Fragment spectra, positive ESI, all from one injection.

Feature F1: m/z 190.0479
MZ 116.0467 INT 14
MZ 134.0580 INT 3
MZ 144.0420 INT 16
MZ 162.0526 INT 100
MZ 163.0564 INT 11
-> Mass differences fit CO to 162.0526, CH2O2 to 144.0420, C2H2O3 to 116.0467. Elutes at 61 s.

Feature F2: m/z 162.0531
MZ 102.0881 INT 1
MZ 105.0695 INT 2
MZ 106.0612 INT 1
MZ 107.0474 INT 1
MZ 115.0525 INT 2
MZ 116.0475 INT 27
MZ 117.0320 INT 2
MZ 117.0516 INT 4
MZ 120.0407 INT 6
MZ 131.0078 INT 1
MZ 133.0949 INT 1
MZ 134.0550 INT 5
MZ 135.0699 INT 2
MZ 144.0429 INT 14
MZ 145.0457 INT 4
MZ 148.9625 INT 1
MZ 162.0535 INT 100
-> Best ion formula, uncertain: C7H9NNaO2+. A better scan would help confirm this. Elutes at 63 s.

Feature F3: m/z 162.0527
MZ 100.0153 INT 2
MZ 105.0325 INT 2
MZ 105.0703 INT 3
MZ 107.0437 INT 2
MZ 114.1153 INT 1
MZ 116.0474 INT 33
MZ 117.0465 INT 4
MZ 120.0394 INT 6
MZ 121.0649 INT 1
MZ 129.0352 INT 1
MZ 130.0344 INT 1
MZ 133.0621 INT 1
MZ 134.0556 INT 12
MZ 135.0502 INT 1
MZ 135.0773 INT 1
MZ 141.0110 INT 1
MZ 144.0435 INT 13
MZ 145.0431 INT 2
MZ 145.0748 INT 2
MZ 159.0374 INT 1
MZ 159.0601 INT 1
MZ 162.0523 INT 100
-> Best ion formula, uncertain: C7H9NNaO2+. A better scan would help confirm this. Elutes at 66 s.

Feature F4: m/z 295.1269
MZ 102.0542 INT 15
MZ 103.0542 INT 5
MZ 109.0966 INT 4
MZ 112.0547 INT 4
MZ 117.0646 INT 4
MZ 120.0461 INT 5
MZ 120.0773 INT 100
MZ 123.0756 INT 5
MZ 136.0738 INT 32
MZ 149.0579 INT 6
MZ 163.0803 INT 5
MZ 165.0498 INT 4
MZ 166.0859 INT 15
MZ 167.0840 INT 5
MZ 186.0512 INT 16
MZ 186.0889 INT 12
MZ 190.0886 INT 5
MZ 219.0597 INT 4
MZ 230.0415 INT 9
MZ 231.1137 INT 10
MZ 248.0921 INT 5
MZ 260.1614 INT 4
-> Likely formula C14H18N2O5 ([M+H]+, ion C14H19N2O5+). Likely class: Carboxylic acids and derivatives. A better scan would help confirm this. Elutes at 68 s.
Peaks: 248.0921 = C13H14NO4+ loss of CH5NO; 231.1137 = C13H15N2O2+ loss of CH2O2 + H2O; 186.0512 = C8H10O5+•; 166.0859 = C9H12NO2+; 165.0498 = C4H9N2O5+; 123.0756 = C3H11N2O3+; 103.0542 = C8H7+; 102.0542 = C4H8NO2+
Possible structures for C14H18N2O5 [M+H]+ (probability): 0.27 Glutamylphenylalanine, NC(CCC(=O)NC(Cc1ccccc1)C(=O)O)C(=O)O; 0.73 none of these

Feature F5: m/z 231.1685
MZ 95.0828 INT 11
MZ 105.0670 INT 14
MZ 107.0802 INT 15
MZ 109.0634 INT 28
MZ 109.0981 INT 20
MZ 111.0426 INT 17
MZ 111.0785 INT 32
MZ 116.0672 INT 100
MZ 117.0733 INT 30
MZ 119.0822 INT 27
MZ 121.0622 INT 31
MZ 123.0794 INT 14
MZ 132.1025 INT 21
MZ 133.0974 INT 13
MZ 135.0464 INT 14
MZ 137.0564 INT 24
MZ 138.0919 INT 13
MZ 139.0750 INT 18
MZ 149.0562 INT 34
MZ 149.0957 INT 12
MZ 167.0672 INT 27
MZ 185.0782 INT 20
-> Best ion formula, uncertain: C11H23N2O3+. A better scan would help confirm this. Much of the strong signal is not assigned to this ion. Elutes at 70 s.

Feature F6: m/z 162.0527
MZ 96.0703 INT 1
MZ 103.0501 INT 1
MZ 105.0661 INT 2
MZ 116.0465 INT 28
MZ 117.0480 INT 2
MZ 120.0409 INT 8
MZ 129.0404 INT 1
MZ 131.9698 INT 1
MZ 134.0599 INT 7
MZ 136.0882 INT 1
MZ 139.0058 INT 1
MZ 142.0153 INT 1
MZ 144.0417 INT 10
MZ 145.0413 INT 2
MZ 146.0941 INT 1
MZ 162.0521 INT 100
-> Likely formula C7H9NO2 ([M+Na]+, ion C7H9NNaO2+). A better scan would help confirm this. Elutes at 74 s.
Peaks: 162.0521 = C7H9NNaO2+ precursor; 144.0417 = C7H7NNaO+ loss of H2O; 120.0409 = C5H7NNaO+ loss of C2H2O; 116.0465 = C6H7NNa+ loss of CH2O2
Possible structures for C7H9NO2 [M+Na]+ (probability): 0.08 anilinomethanediol, OC(O)Nc1ccccc1; 0.03 2-pyridin-2-ylethane-1,1-diol, OC(O)Cc1ccccn1; 0.89 none of these

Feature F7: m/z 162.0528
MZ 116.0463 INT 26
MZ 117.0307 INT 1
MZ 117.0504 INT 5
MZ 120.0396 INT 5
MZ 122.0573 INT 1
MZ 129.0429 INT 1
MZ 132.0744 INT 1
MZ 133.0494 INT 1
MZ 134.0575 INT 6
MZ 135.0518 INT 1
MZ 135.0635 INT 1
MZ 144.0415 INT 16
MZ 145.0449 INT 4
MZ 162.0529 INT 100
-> Likely formula C7H9NO2 ([M+Na]+, ion C7H9NNaO2+). A better scan would help confirm this. Elutes at 75 s.
Peaks: 162.0529 = C7H9NNaO2+ precursor; 144.0415 = C7H7NNaO+ loss of H2O; 134.0575 = C6H9NNaO+ loss of CO; 117.0307 = C6H6NaO+ loss of CH3NO; 116.0463 = C6H7NNa+ loss of CH2O2
Possible structures for C7H9NO2 [M+Na]+ (probability): 0.08 anilinomethanediol, OC(O)Nc1ccccc1; 0.03 2-pyridin-2-ylethane-1,1-diol, OC(O)Cc1ccccn1; 0.89 none of these

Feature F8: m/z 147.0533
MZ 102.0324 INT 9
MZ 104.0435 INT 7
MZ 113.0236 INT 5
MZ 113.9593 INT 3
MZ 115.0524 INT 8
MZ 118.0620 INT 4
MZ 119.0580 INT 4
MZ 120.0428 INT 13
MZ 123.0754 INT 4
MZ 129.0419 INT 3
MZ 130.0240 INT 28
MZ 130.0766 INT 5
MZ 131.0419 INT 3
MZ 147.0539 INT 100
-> Best ion formula, uncertain: C6H8N2NaO+. A better scan would help confirm this. Elutes at 83 s.

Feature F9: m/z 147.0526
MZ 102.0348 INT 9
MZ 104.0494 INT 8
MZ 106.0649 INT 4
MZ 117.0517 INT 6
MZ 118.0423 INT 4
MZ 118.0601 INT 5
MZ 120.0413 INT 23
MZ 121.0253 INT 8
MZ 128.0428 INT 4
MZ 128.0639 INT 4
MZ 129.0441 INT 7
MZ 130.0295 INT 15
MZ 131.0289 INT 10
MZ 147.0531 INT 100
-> Best ion formula, uncertain: C6H8N2NaO+. A better scan would help confirm this. Elutes at 90 s.

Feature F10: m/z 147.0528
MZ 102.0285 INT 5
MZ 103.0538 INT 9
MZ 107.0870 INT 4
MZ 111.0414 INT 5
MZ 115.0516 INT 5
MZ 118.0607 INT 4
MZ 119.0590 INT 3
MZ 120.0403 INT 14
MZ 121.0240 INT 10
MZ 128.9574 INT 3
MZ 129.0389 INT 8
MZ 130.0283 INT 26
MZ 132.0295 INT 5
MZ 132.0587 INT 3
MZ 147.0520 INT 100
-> Best ion formula, uncertain: C6H8N2NaO+. A better scan would help confirm this. Elutes at 91 s.

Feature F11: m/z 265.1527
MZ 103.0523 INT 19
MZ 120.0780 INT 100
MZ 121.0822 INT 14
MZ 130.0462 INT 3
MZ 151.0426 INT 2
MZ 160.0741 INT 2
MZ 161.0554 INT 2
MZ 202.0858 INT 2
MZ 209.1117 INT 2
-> Tentatively Phenylalanylvaline, CC(C)C(NC(=O)C(N)Cc1ccccc1)C(=O)O or a related isomer (C14H20N2O3, [M+H]+). A better scan would help confirm this. Elutes at 98 s.
Possible structures for C14H20N2O3 [M+H]+ (probability): 0.13 Phenylalanylvaline, CC(C)C(NC(=O)C(N)Cc1ccccc1)C(=O)O; 0.87 none of these

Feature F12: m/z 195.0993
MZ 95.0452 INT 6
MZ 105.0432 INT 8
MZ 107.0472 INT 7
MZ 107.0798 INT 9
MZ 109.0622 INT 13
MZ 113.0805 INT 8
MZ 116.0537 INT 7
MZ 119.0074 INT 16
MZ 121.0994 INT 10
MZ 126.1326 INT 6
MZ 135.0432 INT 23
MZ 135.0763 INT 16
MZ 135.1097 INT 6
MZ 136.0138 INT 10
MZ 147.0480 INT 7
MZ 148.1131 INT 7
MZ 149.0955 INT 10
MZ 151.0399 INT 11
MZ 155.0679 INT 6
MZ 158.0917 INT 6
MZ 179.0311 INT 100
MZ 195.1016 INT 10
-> Mass differences fit C2H2O3 to 121.0994. Elutes at 118 s.

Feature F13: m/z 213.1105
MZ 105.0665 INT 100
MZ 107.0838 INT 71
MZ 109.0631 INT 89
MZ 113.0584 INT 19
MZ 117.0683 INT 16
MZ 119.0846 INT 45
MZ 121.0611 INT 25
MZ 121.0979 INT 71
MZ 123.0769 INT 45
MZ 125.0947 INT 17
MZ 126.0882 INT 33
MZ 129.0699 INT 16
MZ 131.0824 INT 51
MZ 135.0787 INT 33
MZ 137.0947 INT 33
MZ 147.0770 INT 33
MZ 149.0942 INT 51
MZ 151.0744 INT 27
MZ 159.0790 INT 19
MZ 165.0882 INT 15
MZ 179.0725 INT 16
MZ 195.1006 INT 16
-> Mass differences fit H2O to 195.1006, 3 H2O to 159.0790, CH2O2 + H2O to 149.0942. By mass alone: 119.0846 C9H11+. Elutes at 124 s.

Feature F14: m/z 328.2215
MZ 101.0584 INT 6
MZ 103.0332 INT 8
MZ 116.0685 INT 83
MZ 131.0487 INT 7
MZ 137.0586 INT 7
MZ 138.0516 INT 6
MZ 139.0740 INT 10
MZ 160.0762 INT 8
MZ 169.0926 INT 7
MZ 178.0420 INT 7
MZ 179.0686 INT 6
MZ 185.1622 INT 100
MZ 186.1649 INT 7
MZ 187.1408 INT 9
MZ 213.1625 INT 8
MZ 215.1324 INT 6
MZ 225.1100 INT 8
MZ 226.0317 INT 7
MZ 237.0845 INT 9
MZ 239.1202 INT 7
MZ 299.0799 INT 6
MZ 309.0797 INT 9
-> Best ion formula, uncertain: C16H30N3O4+. Elutes at 129 s.

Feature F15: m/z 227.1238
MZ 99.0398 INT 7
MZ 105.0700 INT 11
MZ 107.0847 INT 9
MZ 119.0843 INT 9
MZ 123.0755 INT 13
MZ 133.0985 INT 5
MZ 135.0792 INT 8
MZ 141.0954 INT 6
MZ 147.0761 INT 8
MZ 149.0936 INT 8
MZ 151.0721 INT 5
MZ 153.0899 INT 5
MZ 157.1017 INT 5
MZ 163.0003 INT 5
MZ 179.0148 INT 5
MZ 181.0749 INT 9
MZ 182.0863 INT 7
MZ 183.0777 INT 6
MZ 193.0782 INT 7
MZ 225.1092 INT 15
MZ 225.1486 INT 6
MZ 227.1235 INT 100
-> No confident match or formula. Elutes at 130 s.

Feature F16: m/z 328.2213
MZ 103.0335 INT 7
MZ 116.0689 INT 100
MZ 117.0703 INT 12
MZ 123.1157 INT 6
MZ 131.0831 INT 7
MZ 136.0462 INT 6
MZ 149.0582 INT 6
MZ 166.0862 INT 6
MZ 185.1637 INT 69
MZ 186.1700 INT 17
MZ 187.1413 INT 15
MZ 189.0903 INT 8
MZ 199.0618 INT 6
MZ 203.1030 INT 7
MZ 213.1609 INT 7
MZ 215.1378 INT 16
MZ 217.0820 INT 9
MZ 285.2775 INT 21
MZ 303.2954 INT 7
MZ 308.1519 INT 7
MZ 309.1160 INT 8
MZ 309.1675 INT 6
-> Best ion formula, uncertain: C16H30N3O4+. Elutes at 131 s.

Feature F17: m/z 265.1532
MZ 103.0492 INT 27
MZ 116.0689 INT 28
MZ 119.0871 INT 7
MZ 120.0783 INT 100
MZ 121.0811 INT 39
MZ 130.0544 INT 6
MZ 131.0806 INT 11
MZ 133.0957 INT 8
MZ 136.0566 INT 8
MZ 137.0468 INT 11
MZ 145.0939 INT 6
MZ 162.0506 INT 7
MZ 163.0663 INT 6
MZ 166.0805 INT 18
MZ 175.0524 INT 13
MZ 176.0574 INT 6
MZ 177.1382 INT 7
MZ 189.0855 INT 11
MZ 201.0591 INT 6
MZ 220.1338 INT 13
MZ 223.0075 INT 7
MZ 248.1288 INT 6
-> Likely formula C14H20N2O3 ([M+H]+, ion C14H21N2O3+). A better scan would help confirm this. Elutes at 133 s.
Peaks: 248.1288 = C14H18NO3+ loss of NH3; 220.1338 = C13H18NO2+ loss of CH3NO; 177.1382 = C11H17N2+ loss of C3H4O3; 137.0468 = C7H7NO2+•; 131.0806 = C5H11N2O2+; 103.0492 = C3H7N2O2+

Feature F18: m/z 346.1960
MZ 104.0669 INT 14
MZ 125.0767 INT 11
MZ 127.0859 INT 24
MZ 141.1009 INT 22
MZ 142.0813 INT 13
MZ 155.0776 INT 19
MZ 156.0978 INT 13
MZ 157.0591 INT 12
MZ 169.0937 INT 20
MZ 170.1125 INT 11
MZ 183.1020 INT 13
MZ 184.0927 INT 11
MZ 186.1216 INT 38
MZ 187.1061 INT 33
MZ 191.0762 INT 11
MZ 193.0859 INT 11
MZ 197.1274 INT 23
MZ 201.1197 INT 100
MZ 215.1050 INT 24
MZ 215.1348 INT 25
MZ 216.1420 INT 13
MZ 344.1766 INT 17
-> Best ion formula, uncertain: C15H28N3O6+. A better scan would help confirm this. Elutes at 133 s.

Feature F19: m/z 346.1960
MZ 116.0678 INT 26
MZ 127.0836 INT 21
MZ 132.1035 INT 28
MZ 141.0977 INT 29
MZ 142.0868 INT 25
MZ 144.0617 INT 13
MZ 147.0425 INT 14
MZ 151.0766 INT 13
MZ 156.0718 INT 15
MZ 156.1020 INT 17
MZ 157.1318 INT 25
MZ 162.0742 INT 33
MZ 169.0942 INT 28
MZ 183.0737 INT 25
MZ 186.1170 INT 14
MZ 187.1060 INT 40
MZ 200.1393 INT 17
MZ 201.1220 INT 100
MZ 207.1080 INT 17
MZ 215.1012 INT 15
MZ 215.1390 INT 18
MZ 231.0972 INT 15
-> Best ion formula, uncertain: C15H28N3O6+. A better scan would help confirm this. Elutes at 135 s.

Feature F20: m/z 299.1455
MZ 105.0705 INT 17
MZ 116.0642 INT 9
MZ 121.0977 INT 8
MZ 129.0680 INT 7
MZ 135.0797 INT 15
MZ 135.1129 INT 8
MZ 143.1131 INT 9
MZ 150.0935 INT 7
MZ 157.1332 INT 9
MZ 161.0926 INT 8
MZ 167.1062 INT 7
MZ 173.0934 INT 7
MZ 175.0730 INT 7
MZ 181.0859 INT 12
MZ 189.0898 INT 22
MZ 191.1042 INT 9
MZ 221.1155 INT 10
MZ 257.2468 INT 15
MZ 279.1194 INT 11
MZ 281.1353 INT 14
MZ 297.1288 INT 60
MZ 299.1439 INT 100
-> Mass differences fit H2O to 281.1353. Formula candidates: C11H19N6O4+, score 0.68. The first would be C11H18N6O4 as [M+H]+. Under C11H19N6O4+: assigned ions: 281.1353 C11H17N6O3+, 191.1042 C8H11N6+, 161.0926 C6H13N2O3+, 157.1332 C8H17N2O+, 135.1129 C5H15N2O2+, 121.0977 C4H13N2O2+. Elutes at 135 s.

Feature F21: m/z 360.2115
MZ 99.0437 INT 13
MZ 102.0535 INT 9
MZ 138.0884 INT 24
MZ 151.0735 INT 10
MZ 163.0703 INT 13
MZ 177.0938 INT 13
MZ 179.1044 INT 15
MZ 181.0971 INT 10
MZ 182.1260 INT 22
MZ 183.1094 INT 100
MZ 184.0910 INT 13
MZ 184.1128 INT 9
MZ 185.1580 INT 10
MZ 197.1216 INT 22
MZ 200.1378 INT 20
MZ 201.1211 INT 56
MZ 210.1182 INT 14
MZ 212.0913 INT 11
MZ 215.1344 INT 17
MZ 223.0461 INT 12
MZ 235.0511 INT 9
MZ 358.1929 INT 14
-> Best ion formula, uncertain: C16H30N3O6+. A better scan would help confirm this. Elutes at 136 s.

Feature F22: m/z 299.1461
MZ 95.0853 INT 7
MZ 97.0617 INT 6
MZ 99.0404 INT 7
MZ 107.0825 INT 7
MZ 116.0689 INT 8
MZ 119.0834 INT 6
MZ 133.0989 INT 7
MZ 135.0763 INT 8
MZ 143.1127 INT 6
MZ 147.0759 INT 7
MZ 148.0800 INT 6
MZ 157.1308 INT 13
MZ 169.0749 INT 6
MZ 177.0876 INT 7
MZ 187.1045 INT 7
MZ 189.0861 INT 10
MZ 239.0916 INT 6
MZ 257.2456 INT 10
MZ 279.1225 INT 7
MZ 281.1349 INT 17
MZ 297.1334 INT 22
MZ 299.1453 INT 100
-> Best ion formula, uncertain: C13H24NaO6+. A better scan would help confirm this. Elutes at 137 s.

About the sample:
Species: Atta texana
MS platform: maXis
This injection: setting: fungus garden layer A; method: C18 reversed phase LC, maXis Q-TOF, ESI positive; material: fungus garden; extract: dichloromethane-methanol (2:1)
Project: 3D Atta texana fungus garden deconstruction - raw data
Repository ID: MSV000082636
